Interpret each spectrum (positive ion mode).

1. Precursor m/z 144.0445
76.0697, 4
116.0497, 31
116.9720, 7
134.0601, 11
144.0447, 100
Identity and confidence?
Ion C9H6NO+, likely [M+H]+ of C9H5NO; structure open. RT = 2.4 min.
Fragment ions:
m/z 144.0447 C9H6NO+ (precursor)
m/z 116.0497 C8H6N+ (loss of CO)

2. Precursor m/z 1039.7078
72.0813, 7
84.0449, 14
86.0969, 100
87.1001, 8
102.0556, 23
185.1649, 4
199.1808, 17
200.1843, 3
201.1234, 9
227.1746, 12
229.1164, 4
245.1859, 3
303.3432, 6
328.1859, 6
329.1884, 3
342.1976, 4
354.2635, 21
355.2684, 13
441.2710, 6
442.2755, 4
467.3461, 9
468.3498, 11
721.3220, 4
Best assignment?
Ion C53H96N7O13+, likely [M+H]+ of C53H95N7O13; structure open. What was isolated is the M+1 isotope of that ion. RT = 6.2 min

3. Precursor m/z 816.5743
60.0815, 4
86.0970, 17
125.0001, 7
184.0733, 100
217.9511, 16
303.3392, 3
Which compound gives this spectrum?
Ion formula probably C44H83NO10P+. Likely class: Glycerophospholipids. RT = 6.4 min.
Fragment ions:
m/z 184.0733 C5H15NO4P+
m/z 125.0001 C2H6O4P+
m/z 86.0970 C5H12N+

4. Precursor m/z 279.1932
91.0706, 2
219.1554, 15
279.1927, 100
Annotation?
Ion formula probably C20H24N+. What was isolated is the M+1 isotope of that ion. RT = 3.7 min

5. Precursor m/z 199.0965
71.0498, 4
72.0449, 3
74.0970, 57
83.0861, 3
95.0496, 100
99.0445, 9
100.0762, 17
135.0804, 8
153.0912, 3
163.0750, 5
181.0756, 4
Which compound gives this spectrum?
Ion C10H15O4+, likely [M+H]+ of C10H14O4; structure open. RT = 1.6 min.
Fragment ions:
m/z 163.0750 C10H11O2+ (loss of 2 H2O)
m/z 135.0804 C9H11O+ (loss of CH2O2 + H2O)
m/z 99.0445 C5H7O2+
m/z 95.0496 C6H7O+

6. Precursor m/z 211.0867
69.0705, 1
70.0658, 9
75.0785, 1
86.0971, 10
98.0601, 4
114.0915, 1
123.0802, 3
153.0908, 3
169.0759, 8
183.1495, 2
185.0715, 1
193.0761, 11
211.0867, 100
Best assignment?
Tentatively 1-acetyl beta carboline, CC(=O)c1nccc2c1[nH]c1ccccc12 (C13H10N2O, [M+H]+). RT = 4.0 min

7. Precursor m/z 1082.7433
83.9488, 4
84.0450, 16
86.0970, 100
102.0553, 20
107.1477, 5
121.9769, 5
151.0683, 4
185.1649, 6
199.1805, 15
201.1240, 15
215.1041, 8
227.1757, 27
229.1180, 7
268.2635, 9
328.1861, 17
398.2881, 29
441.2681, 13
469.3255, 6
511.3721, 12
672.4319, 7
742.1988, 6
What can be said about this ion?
Ion formula probably C54H100N9O13+. RT = 6.2 min.
Fragment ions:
m/z 441.2681 C16H37N6O8+
m/z 268.2635 C17H34NO+
m/z 229.1180 C10H17N2O4+
m/z 227.1757 C12H23N2O2+
m/z 215.1041 C10H11N6+
m/z 201.1240 C9H17N2O3+
m/z 199.1805 C11H23N2O+
m/z 185.1649 C10H21N2O+
m/z 102.0553 C4H8NO2+
m/z 86.0970 C5H12N+
m/z 84.0450 C4H6NO+

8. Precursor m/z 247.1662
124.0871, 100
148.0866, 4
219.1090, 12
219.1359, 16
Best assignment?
Ion formula probably C12H19N6+. A better scan would help confirm this. RT = 6.6 min.
Fragment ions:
m/z 219.1359 C10H15N6+ (loss of C2H4)
m/z 124.0871 C6H10N3+

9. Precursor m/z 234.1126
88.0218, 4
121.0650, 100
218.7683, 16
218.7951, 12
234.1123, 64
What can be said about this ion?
Ion formula probably C13H16NO3+. RT = 2.6 min.
Fragment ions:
m/z 234.1123 C13H16NO3+ (precursor)
m/z 121.0650 C8H9O+

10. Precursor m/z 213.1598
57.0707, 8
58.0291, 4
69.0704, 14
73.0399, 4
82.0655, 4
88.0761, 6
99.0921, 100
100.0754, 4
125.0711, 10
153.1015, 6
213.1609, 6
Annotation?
Ion C11H21N2O2+, likely [M+H]+ of C11H20N2O2; structure open. RT = 4.6 min.
Possible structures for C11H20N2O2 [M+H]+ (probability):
11% 1-[3-(2-methylpropyl)-1,2,4-oxadiazol-5-yl]pentan-2-ol, CCCC(O)Cc1nc(CC(C)C)no1
89% something else
Fragment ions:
m/z 213.1609 C11H21N2O2+ (precursor)
m/z 153.1015 C8H13N2O+ (loss of C3H8O)
m/z 125.0711 C6H9N2O+ (loss of C5H12O)
m/z 99.0921 C5H11N2+
m/z 88.0761 C4H10NO+
m/z 82.0655 C5H8N+
m/z 69.0704 C5H9+
m/z 57.0707 C4H9+

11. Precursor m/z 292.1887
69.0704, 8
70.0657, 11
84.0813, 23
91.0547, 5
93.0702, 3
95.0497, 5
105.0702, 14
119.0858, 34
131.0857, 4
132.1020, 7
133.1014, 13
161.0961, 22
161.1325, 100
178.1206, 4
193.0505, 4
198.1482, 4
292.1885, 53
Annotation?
Ion C15H27NNaO3+, likely [M+Na]+ of C15H27NO3; structure open. Another ion of the same compound would help confirm this. RT = 3.7 min.
Fragment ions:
m/z 292.1885 C15H27NNaO3+ (precursor)
m/z 178.1206 C9H17NNaO+
m/z 161.1325 C12H17+
m/z 133.1014 C10H13+
m/z 132.1020 C6H14NO2+
m/z 131.0857 C10H11+
m/z 119.0858 C9H11+
m/z 105.0702 C8H9+
m/z 95.0497 C6H7O+
m/z 91.0547 C7H7+
m/z 84.0813 C5H10N+
m/z 70.0657 C4H8N+
m/z 69.0704 C5H9+

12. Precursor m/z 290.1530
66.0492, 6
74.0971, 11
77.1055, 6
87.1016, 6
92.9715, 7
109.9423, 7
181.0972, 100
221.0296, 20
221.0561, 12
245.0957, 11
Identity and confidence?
Losses from the precursor: C2H7N to 245.0957. Small ions: 74.0971 C4H12N+. Candidate ion formulas, none certain: C12H24N3O3S+ 0.18. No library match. RT = 0.4 min

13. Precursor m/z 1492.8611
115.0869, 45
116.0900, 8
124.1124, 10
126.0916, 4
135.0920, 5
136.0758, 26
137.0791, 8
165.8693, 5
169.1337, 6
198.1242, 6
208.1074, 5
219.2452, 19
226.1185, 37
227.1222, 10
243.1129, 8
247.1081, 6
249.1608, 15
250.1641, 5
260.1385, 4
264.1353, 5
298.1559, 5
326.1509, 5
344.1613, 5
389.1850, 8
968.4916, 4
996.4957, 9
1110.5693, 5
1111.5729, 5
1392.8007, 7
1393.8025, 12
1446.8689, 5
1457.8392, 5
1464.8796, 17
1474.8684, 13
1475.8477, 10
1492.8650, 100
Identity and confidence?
Ion formula probably C74H118N13O19+. Another ion of the same compound would help confirm this. RT = 5.4 min.
Fragment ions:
m/z 1492.8650 C74H118N13O19+ (precursor)
m/z 1475.8477 C74H115N12O19+ (loss of NH3)
m/z 1464.8796 C73H118N13O18+ (loss of CO)
m/z 1446.8689 C73H116N13O17+ (loss of CH2O2)
m/z 1393.8025 C69H109N12O18+ (loss of C5H9NO)
m/z 326.1509 C18H20N3O3+
m/z 298.1559 C17H20N3O2+
m/z 264.1353 C13H18N3O3+
m/z 249.1608 C14H21N2O2+
m/z 247.1081 C13H15N2O3+
m/z 243.1129 C14H15N2O2+
m/z 226.1185 C10H16N3O3+
m/z 198.1242 C9H16N3O2+
m/z 169.1337 C9H17N2O+
m/z 136.0758 C8H10NO+
m/z 135.0920 C8H11N2+
m/z 126.0916 C7H12NO+
m/z 124.1124 C8H14N+
m/z 115.0869 C5H11N2O+

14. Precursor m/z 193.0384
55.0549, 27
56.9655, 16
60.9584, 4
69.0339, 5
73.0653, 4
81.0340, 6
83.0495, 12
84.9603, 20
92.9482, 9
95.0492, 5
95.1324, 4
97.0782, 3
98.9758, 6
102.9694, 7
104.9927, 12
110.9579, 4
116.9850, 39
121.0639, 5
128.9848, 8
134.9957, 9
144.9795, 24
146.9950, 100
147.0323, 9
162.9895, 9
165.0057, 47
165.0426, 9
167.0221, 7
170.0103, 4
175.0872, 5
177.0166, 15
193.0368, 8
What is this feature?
Probably not a sample metabolite as such: calcium adduct ion, CaC6H12NO2Na+. RT = 0.3 min

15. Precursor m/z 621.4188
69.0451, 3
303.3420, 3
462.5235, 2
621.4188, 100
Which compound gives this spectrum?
The ion is C30H62NaO11+. Another ion of the same compound would help confirm this. RT = 4.6 min

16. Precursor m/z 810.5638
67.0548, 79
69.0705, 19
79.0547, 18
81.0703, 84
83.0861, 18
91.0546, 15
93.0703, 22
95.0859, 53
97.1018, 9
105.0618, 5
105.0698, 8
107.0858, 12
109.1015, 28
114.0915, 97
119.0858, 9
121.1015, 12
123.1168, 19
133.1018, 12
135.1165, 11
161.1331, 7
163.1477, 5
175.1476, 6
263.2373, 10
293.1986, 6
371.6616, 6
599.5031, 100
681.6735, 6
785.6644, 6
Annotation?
Ion formula probably C45H81NO9P+. Likely class: Glycerophospholipids. RT = 7.0 min.
Fragment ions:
m/z 599.5031 C39H67O4+
m/z 263.2373 C18H31O+
m/z 175.1476 C13H19+
m/z 163.1477 C12H19+
m/z 161.1331 C12H17+
m/z 135.1165 C10H15+
m/z 133.1018 C10H13+
m/z 123.1168 C9H15+
m/z 121.1015 C9H13+
m/z 119.0858 C9H11+
m/z 114.0915 C6H12NO+
m/z 109.1015 C8H13+
m/z 107.0858 C8H11+
m/z 105.0698 C8H9+
m/z 97.1018 C7H13+
m/z 95.0859 C7H11+
m/z 93.0703 C7H9+
m/z 91.0546 C7H7+
m/z 83.0861 C6H11+
m/z 81.0703 C6H9+
m/z 79.0547 C6H7+
m/z 69.0705 C5H9+
m/z 67.0548 C5H7+

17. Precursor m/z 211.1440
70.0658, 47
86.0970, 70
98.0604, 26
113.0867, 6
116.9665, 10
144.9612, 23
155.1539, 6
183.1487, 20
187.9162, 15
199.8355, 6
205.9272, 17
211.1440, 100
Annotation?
[M+H]+ of C11H18N2O2; probably Cyclo(proline-leucine), CC(C)CC1NC(=O)C2CCCN2C1=O or a near isomer. Likely class: Carboxylic acids and derivatives. RT = 8.8 min.
Possible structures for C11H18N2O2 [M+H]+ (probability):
47% Cyclo(proline-leucine), CC(C)CC1NC(=O)C2CCCN2C1=O
53% something else
Fragment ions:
m/z 211.1440 C11H19N2O2+ (precursor)
m/z 183.1487 C10H19N2O+ (loss of CO)
m/z 155.1539 C9H19N2+ (loss of C2O2)
m/z 98.0604 C5H8NO+
m/z 86.0970 C5H12N+
m/z 70.0658 C4H8N+

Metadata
Organisms in the study include: Botrytis cinerea, Bacillus subtilis
Instrument: Q Exactive HF
Method: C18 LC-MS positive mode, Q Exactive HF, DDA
Study: Botrytis-Bacillus - Interaction
Repository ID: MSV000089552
